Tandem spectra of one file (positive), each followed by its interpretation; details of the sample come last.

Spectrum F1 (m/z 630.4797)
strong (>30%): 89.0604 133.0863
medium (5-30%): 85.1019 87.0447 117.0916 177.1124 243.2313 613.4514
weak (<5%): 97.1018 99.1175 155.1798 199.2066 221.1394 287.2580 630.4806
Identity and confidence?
[M+NH4]+ of C31H64O11; a weak lead is CCCCCCCCCCCOCCOCCOCCOCCOCCOCCOCCOCCOCCOCCO or something close to it. Likely class: Organooxygen compounds. It comes off at 583 s.
Annotated peaks: 85.1019 C6H13+; 87.0447 C4H7O2+; 89.0604 C4H9O2+; 117.0916 C6H13O2+; 133.0863 C6H13O3+; 177.1124 C8H17O4+; 613.4514 C31H65O11+ (NH3 lost); 630.4806 C31H68NO11+ precursor
Candidates for C31H64O11 [M+NH4]+, with the chance of each: CCCCCCCCCCCOCCOCCOCCOCCOCCOCCOCCOCCOCCOCCO (0.58); not listed (0.42)

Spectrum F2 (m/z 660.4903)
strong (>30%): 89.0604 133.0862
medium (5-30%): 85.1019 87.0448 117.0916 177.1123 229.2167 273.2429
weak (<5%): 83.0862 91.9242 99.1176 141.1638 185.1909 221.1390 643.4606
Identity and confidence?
[M+NH4]+ of C32H66O12; a weak lead is CCCCCCCCCCOCCOCCOCCOCCOCCOCCOCCOCCOCCOCCOCCO or something close to it. Likely class: Organooxygen compounds. It comes off at 565 s.
Annotated peaks: 85.1019 C6H13+; 87.0448 C4H7O2+; 89.0604 C4H9O2+; 117.0916 C6H13O2+; 133.0862 C6H13O3+; 177.1123 C8H17O4+; 229.2167 C14H29O2+; 273.2429 C16H33O3+
Candidates for C32H66O12 [M+NH4]+, with the chance of each: CCCCCCCCCCOCCOCCOCCOCCOCCOCCOCCOCCOCCOCCOCCO (0.59); not listed (0.41)

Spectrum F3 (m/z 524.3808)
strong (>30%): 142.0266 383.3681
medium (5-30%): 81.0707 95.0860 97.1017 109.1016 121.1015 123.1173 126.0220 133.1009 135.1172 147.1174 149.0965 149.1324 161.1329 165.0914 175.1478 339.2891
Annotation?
Low-mass fragments fit 161.1329 C12H17+, 149.1324 C11H17+, 149.0965 C10H13O+, 147.1174 C11H15+, 135.1172 C10H15+, 133.1009 C10H13+, 123.1173 C9H15+, 121.1015 C9H13+, 109.1016 C8H13+, 97.1017 C7H13+, 95.0860 C7H11+, 81.0707 C6H9+. No confident formula. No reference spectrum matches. It comes off at 561 s.

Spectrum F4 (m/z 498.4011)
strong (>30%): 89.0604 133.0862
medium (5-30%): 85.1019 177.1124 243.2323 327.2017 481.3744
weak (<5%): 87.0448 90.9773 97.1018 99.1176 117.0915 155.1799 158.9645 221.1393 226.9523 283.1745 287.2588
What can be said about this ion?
[M+NH4]+ of C25H52O8; a weak lead is CCCCCCCCCCCOCCOCCOCCOCCOCCOCCOCCO or something close to it. Likely class: Organooxygen compounds. It comes off at 586 s.
Annotated peaks: 85.1019 C6H13+; 89.0604 C4H9O2+; 117.0915 C6H13O2+; 133.0862 C6H13O3+; 177.1124 C8H17O4+; 243.2323 C15H31O2+; 327.2017 C14H31O8+; 481.3744 C25H53O8+ (NH3 lost)
Candidates for C25H52O8 [M+NH4]+, with the chance of each: CCCCCCCCCCCOCCOCCOCCOCCOCCOCCOCCO (0.55); not listed (0.45)

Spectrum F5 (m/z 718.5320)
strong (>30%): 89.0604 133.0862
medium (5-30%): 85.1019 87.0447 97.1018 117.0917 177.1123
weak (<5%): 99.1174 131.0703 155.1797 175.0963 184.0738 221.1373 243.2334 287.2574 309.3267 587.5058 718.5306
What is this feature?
[M+NH4]+ of C35H72O13; a weak lead is CCCCCCCCCCCOCCOCCOCCOCCOCCOCCOCCOCCOCCOCCOCCOCCO or something close to it. Likely class: Organooxygen compounds. It comes off at 581 s.
Annotated peaks: 85.1019 C6H13+; 87.0447 C4H7O2+; 89.0604 C4H9O2+; 97.1018 C7H13+; 99.1174 C7H15+; 117.0917 C6H13O2+; 133.0862 C6H13O3+; 177.1123 C8H17O4+; 243.2334 C15H31O2+; 718.5306 C35H76NO13+ precursor
Candidates for C35H72O13 [M+NH4]+, with the chance of each: CCCCCCCCCCCOCCOCCOCCOCCOCCOCCOCCOCCOCCOCCOCCOCCO (0.65); not listed (0.35)

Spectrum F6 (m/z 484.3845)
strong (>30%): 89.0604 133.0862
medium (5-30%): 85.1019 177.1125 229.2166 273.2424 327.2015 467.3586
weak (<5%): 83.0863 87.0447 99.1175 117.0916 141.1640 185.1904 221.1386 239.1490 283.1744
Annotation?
[M+NH4]+ of C24H50O8; a weak lead is CCCCCCCCCCOCCOCCOCCOCCOCCOCCOCCO or something close to it. Likely class: Organooxygen compounds. It comes off at 567 s.
Annotated peaks: 85.1019 C6H13+; 87.0447 C4H7O2+; 89.0604 C4H9O2+; 117.0916 C6H13O2+; 133.0862 C6H13O3+; 177.1125 C8H17O4+; 185.1904 C12H25O+; 229.2166 C14H29O2+; 327.2015 C14H31O8+; 467.3586 C24H51O8+ (NH3 lost)
Candidates for C24H50O8 [M+NH4]+, with the chance of each: CCCCCCCCCCOCCOCCOCCOCCOCCOCCOCCO (0.66); not listed (0.34)

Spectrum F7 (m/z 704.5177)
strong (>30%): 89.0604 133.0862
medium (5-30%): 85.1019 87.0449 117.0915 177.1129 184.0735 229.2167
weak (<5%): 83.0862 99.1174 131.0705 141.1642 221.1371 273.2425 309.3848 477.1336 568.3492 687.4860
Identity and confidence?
[M+NH4]+ of C34H70O13; a weak lead is CCCCCCCCCCOCCOCCOCCOCCOCCOCCOCCOCCOCCOCCOCCOCCO or something close to it. Likely class: Organooxygen compounds. It comes off at 564 s.
Annotated peaks: 83.0862 C6H11+; 85.1019 C6H13+; 87.0449 C4H7O2+; 89.0604 C4H9O2+; 117.0915 C6H13O2+; 133.0862 C6H13O3+; 177.1129 C8H17O4+; 229.2167 C14H29O2+
Candidates for C34H70O13 [M+NH4]+, with the chance of each: CCCCCCCCCCOCCOCCOCCOCCOCCOCCOCCOCCOCCOCCOCCOCCO (0.53); not listed (0.47)

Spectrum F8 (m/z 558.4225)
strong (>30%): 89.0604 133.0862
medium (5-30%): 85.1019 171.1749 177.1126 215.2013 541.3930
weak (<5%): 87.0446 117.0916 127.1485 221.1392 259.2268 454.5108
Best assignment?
Tentatively CCCCCCCCCOCCOCCOCCOCCOCCOCCOCCOCCOCCO (C27H56O10, [M+NH4]+). Likely class: Organooxygen compounds. It comes off at 544 s.
Annotated peaks: 85.1019 C6H13+; 89.0604 C4H9O2+; 117.0916 C6H13O2+; 127.1485 C9H19+; 133.0862 C6H13O3+; 171.1749 C11H23O+; 177.1126 C8H17O4+; 215.2013 C13H27O2+; 259.2268 C15H31O3+
Candidates for C27H56O10 [M+NH4]+, with the chance of each: CCCCCCCCCOCCOCCOCCOCCOCCOCCOCCOCCOCCO (0.70); not listed (0.30)

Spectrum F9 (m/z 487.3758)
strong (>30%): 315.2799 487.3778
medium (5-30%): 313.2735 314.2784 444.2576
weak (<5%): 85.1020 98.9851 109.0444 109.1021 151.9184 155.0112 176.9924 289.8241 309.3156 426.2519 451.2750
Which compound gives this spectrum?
Low-mass fragments fit 109.1021 C8H13+, 85.1020 C6H13+. No confident formula. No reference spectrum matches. It comes off at 575 s.

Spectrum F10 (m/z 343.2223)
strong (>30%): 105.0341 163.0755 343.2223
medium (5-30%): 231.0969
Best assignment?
Candidate ion formulas, none certain: C17H31N2O5+ (68% of fragment height). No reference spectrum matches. It comes off at 582 s.

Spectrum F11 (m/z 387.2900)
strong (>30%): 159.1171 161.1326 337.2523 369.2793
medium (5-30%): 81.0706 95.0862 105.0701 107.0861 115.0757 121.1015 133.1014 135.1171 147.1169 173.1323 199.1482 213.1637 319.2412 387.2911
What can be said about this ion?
Likely COC(=O)CCC(C)C1CCC2C3C(O)C(O)C4CC(O)CCC4(C)C3CCC12C or a close isomer (C25H42O5, [M+H-2H2O]+). Likely class: Steroids and steroid derivatives. It comes off at 486 s.
Annotated peaks: 81.0706 C6H9+; 95.0862 C7H11+; 105.0701 C8H9+; 107.0861 C8H11+; 115.0757 C6H11O2+; 121.1015 C9H13+; 133.1014 C10H13+; 135.1171 C10H15+; 147.1169 C11H15+; 159.1171 C12H15+; 161.1326 C12H17+; 173.1323 C13H17+; 199.1482 C15H19+; 213.1637 C16H21+; 337.2523 C24H33O+ (CH6O2 lost); 369.2793 C25H37O2+ (H2O lost); 387.2911 C25H39O3+ precursor
Candidates, with the chance of each: COC(=O)CCC(C)C1CCC2C3C(O)C(O)C4CC(O)CCC4(C)C3CCC12C as [M+H-2H2O]+ (0.23); COC(=O)CCC(C)C1CCC2C3C(O)CC4(O)CC(O)CCC4(C)C3CCC12C as [M+H-2H2O]+ (0.08); COC(=O)CCC(C)C1CCC2C3CC(=O)C4CC(O)CCC4(C)C3CCC12C as [M+H-H2O]+ (0.04); not listed (0.65)

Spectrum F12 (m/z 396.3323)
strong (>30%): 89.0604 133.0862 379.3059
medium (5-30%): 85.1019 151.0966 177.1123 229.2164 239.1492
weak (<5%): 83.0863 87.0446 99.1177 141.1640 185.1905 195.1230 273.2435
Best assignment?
[M+NH4]+ of C20H42O6; a weak lead is 2-[2-[2-[2-(2-decoxyethoxy)ethoxy]ethoxy]ethoxy]ethanol, CCCCCCCCCCOCCOCCOCCOCCOCCO or something close to it. Likely class: Organooxygen compounds. It comes off at 570 s.
Annotated peaks: 85.1019 C6H13+; 89.0604 C4H9O2+; 133.0862 C6H13O3+; 151.0966 C6H15O4+; 177.1123 C8H17O4+; 239.1492 C10H23O6+; 379.3059 C20H43O6+ (NH3 lost)
Candidates for C20H42O6 [M+NH4]+, with the chance of each: 2-[2-[2-[2-(2-decoxyethoxy)ethoxy]ethoxy]ethoxy]ethanol, CCCCCCCCCCOCCOCCOCCOCCOCCO (0.51); CCCCC(C)CCCCOCCOCCOCCOCCOCCO (0.06); CCCCCCC(C)CCOCCOCCOCCOCCOCCO (0.05); CC(C)CCCCCCCOCCOCCOCCOCCOCCO (0.04); CCCCCC(C)CCCOCCOCCOCCOCCOCCO (0.04); not listed (0.30)

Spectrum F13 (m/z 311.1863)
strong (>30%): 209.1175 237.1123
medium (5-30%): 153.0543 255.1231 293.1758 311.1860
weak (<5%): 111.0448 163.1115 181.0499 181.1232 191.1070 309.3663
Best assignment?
Likely formula C17H26O5 ([M+H]+, ion C17H27O5+). It comes off at 485 s.
Annotated peaks: 153.0543 C8H9O3+; 181.0499 C9H9O4+; 209.1175 C12H17O3+; 237.1123 C13H17O4+ (C4H10O lost); 255.1231 C13H19O5+ (C4H8 lost); 293.1758 C17H25O4+ (H2O lost); 311.1860 C17H27O5+ precursor

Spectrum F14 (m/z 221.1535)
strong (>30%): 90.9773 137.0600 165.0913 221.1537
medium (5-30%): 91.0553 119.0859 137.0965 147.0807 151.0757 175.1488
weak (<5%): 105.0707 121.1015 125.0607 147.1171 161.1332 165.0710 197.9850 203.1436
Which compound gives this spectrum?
Tentatively 2,6-Di-tert-butyl-1,4-benzoquinone, CC(C)(C)C1=CC(=O)C=C(C(C)(C)C)C1=O (C14H20O2, [M+H]+). It comes off at 562 s.
Annotated peaks: 91.0553 C7H7+; 105.0707 C8H9+; 119.0859 C9H11+; 137.0600 C8H9O2+ (C6H12 lost); 137.0965 C9H13O+ (C5H8O lost); 147.0807 C10H11O+ (C4H10O lost); 151.0757 C9H11O2+ (C5H10 lost); 165.0913 C10H13O2+ (C4H8 lost); 175.1488 C13H19+ (CH2O2 lost); 221.1537 C14H21O2+ precursor
Candidates for C14H20O2 [M+H]+, with the chance of each: 2,6-Di-tert-butyl-1,4-benzoquinone, CC(C)(C)C1=CC(=O)C=C(C(C)(C)C)C1=O (0.63); CC(C)(C)C1=CC(=O)C(C(C)(C)C)=CC1=O (0.07); 2,2,5,7,8-Pentamethyl-6-chromanol, Cc1c(C)c2c(c(C)c1O)CCC(C)(C)O2 (0.06); 2,6-di(butan-2-yl)cyclohexa-2,5-diene-1,4-dione, CCC(C)C1=CC(=O)C=C(C(C)CC)C1=O (0.04); not listed (0.20)

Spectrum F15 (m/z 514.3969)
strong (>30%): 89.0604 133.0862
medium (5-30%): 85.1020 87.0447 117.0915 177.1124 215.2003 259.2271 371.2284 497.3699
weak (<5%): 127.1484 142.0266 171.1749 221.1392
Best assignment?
Tentatively CCCCCCCCCOCCOCCOCCOCCOCCOCCOCCOCCO (C25H52O9, [M+NH4]+). Likely class: Organooxygen compounds. It comes off at 544 s.
Annotated peaks: 85.1020 C6H13+; 87.0447 C4H7O2+; 89.0604 C4H9O2+; 117.0915 C6H13O2+; 133.0862 C6H13O3+; 177.1124 C8H17O4+; 215.2003 C13H27O2+; 259.2271 C15H31O3+; 371.2284 C16H35O9+; 497.3699 C25H53O9+ (NH3 lost)
Candidates for C25H52O9 [M+NH4]+, with the chance of each: CCCCCCCCCOCCOCCOCCOCCOCCOCCOCCOCCO (0.65); not listed (0.35)

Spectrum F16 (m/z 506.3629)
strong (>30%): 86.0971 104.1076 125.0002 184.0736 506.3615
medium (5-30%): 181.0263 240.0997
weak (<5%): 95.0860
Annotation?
Tentatively the lipid LPC O-18:2 (C26H52NO6P, [M+H]+). It comes off at 579 s.
Annotated peaks: 86.0971 C5H12N+; 104.1076 C5H14NO+; 125.0002 C2H6O4P+; 181.0263 C5H10O5P+; 184.0736 C5H15NO4P+; 240.0997 C8H19NO5P+; 506.3615 C26H53NO6P+ precursor

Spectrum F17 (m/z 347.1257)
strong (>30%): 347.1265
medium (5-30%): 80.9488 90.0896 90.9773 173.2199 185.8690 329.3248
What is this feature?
Tentative composition C20H20NaO4+. It comes off at 570 s.

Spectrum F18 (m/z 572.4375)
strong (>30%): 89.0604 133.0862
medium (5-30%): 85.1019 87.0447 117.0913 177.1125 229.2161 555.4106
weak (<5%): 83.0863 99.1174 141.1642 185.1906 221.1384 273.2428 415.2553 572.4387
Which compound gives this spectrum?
[M+NH4]+ of C28H58O10; a weak lead is CCCCCCCCCCOCCOCCOCCOCCOCCOCCOCCOCCOCCO or something close to it. Likely class: Organooxygen compounds. It comes off at 566 s.
Annotated peaks: 85.1019 C6H13+; 87.0447 C4H7O2+; 89.0604 C4H9O2+; 117.0913 C6H13O2+; 133.0862 C6H13O3+; 177.1125 C8H17O4+; 185.1906 C12H25O+; 229.2161 C14H29O2+; 273.2428 C16H33O3+; 555.4106 C28H59O10+ (NH3 lost); 572.4387 C28H62NO10+ precursor
Candidates for C28H58O10 [M+NH4]+, with the chance of each: CCCCCCCCCCOCCOCCOCCOCCOCCOCCOCCOCCOCCO (0.52); CC(C)CCCCCCCOCCOCCOCCOCCOCCOCCOCCOCCOCCO (0.04); not listed (0.44)

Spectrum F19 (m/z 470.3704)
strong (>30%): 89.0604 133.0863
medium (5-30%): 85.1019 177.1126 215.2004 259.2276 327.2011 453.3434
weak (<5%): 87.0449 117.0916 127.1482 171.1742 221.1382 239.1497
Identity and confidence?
Tentatively CCCCCCCCCOCCOCCOCCOCCOCCOCCOCCO (C23H48O8, [M+NH4]+). Likely class: Organooxygen compounds. It comes off at 545 s.
Annotated peaks: 85.1019 C6H13+; 87.0449 C4H7O2+; 89.0604 C4H9O2+; 117.0916 C6H13O2+; 133.0863 C6H13O3+; 171.1742 C11H23O+; 177.1126 C8H17O4+; 215.2004 C13H27O2+; 327.2011 C14H31O8+; 453.3434 C23H49O8+ (NH3 lost)
Candidates for C23H48O8 [M+NH4]+, with the chance of each: CCCCCCCCCOCCOCCOCCOCCOCCOCCOCCO (0.62); not listed (0.38)

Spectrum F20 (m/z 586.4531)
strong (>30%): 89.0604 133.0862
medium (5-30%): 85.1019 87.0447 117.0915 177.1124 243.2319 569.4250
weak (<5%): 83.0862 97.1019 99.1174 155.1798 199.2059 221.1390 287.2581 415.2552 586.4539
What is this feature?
Likely CCCCCCCCCCCOCCOCCOCCOCCOCCOCCOCCOCCOCCO or a close isomer (C29H60O10, [M+NH4]+). Likely class: Organooxygen compounds. It comes off at 584 s.
Annotated peaks: 85.1019 C6H13+; 87.0447 C4H7O2+; 89.0604 C4H9O2+; 117.0915 C6H13O2+; 133.0862 C6H13O3+; 177.1124 C8H17O4+; 243.2319 C15H31O2+; 287.2581 C17H35O3+; 569.4250 C29H61O10+ (NH3 lost); 586.4539 C29H64NO10+ precursor
Candidates for C29H60O10 [M+NH4]+, with the chance of each: CCCCCCCCCCCOCCOCCOCCOCCOCCOCCOCCOCCOCCO (0.70); not listed (0.30)

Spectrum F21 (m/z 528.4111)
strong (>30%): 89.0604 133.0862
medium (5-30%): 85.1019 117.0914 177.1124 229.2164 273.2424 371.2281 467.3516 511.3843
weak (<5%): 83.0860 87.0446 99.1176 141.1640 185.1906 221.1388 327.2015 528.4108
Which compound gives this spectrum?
[M+NH4]+ of C26H54O9; a weak lead is CCCCCCCCCCOCCOCCOCCOCCOCCOCCOCCOCCO or something close to it. Likely class: Organooxygen compounds. It comes off at 567 s.
Annotated peaks: 85.1019 C6H13+; 87.0446 C4H7O2+; 89.0604 C4H9O2+; 117.0914 C6H13O2+; 133.0862 C6H13O3+; 141.1640 C10H21+; 177.1124 C8H17O4+; 229.2164 C14H29O2+; 273.2424 C16H33O3+; 371.2281 C16H35O9+; 511.3843 C26H55O9+ (NH3 lost); 528.4108 C26H58NO9+ precursor
Candidates for C26H54O9 [M+NH4]+, with the chance of each: CCCCCCCCCCOCCOCCOCCOCCOCCOCCOCCOCCO (0.59); CC(C)CCCCCCCOCCOCCOCCOCCOCCOCCOCCOCCO (0.04); not listed (0.37)

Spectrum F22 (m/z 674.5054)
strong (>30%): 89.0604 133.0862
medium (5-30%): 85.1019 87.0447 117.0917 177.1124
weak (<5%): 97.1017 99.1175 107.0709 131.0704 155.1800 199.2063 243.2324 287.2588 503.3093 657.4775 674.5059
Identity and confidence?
[M+NH4]+ of C33H68O12; a weak lead is CCCCCCCCCCCOCCOCCOCCOCCOCCOCCOCCOCCOCCOCCOCCO or something close to it. Likely class: Organooxygen compounds. It comes off at 582 s.
Annotated peaks: 85.1019 C6H13+; 87.0447 C4H7O2+; 89.0604 C4H9O2+; 117.0917 C6H13O2+; 133.0862 C6H13O3+; 177.1124 C8H17O4+; 243.2324 C15H31O2+; 674.5059 C33H72NO12+ precursor
Candidates for C33H68O12 [M+NH4]+, with the chance of each: CCCCCCCCCCCOCCOCCOCCOCCOCCOCCOCCOCCOCCOCCOCCO (0.62); not listed (0.38)

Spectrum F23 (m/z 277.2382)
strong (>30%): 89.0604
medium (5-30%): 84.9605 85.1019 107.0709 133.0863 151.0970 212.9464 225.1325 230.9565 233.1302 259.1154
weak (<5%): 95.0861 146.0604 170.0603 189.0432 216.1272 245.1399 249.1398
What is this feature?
Likely 2-[2-(2-nonoxyethoxy)ethoxy]ethanol, CCCCCCCCCOCCOCCOCCO (C15H32O4, [M+H]+). Likely class: Organooxygen compounds. It comes off at 543 s.
Annotated peaks: 85.1019 C6H13+; 107.0709 C4H11O3+; 151.0970 C6H15O4+
Candidates for C15H32O4 [M+H]+, with the chance of each: 2-[2-(2-nonoxyethoxy)ethoxy]ethanol, CCCCCCCCCOCCOCCOCCO (0.72); 2-[2-[2-(2-methyloctoxy)ethoxy]ethoxy]ethanol, CCCCCCC(C)COCCOCCOCCO (0.03); not listed (0.25)

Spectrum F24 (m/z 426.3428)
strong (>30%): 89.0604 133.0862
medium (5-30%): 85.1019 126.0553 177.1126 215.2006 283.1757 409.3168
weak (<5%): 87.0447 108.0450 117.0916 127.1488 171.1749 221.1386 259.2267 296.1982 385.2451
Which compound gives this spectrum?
Tentatively CCCCCCCCCOCCOCCOCCOCCOCCOCCO (C21H44O7, [M+NH4]+). Likely class: Organooxygen compounds. It comes off at 545 s.
Annotated peaks: 85.1019 C6H13+; 89.0604 C4H9O2+; 133.0862 C6H13O3+; 171.1749 C11H23O+; 177.1126 C8H17O4+; 215.2006 C13H27O2+; 283.1757 C12H27O7+; 409.3168 C21H45O7+ (NH3 lost)
Candidates for C21H44O7 [M+NH4]+, with the chance of each: CCCCCCCCCOCCOCCOCCOCCOCCOCCO (0.66); not listed (0.34)

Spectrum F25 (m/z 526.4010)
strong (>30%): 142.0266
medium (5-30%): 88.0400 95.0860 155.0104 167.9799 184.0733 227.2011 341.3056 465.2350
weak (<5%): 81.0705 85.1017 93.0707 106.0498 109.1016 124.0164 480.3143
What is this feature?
Low-mass fragments fit 95.0860 C7H11+, 88.0400 C3H6NO2+. No confident formula. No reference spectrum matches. It comes off at 587 s.

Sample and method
Organism: Mus musculus
Instrument: Q Exactive
Time: day 96
Health: healthy
Treatment: normal chow diet (control)
Method: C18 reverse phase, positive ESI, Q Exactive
Extract: methanol-water (4:1)
Material: feces
Study: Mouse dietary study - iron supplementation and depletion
